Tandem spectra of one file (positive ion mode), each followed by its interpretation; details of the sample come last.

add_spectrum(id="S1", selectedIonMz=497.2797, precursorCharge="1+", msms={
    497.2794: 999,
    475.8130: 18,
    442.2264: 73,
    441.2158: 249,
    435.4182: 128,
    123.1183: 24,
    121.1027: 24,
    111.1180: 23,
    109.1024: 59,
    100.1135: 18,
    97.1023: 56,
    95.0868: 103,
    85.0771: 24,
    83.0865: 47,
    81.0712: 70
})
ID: Tentatively bis(2,4-ditert-butylphenyl) hydrogen phosphate, CC(C)(C)c1ccc(OP(=O)(O)Oc2ccc(C(C)(C)C)cc2C(C)(C)C)c(C(C)(C)C)c1 (C28H43O4P, [M+Na]+). Class: Organic phosphoric acids and derivatives. Another ion of the same compound would help confirm this. RT = 383 s

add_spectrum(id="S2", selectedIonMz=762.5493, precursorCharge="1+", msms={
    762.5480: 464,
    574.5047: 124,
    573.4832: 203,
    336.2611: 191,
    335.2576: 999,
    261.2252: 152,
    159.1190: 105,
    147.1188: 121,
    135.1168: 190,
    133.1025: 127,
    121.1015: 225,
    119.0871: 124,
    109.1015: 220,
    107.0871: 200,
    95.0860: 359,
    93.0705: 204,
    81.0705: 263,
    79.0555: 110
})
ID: By mass alone: 121.1015 C9H13+, 95.0860 C7H11+, 81.0705 C6H9+. RT = 384 s

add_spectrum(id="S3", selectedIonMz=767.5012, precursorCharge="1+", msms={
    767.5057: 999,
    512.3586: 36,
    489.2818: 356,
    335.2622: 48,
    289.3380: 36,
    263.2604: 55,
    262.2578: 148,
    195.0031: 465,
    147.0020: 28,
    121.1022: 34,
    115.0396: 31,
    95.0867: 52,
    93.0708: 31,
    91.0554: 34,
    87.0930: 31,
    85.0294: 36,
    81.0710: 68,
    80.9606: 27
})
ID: By mass alone: 121.1022 C9H13+, 115.0396 C5H7O3+, 85.0294 C4H5O2+. RT = 384 s

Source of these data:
Organism: Zea mays
Acquired on: Q-Exactive
Method: Q-Exactive LC-MS/MS
Health: healthy
Data set: 3D-Maize I
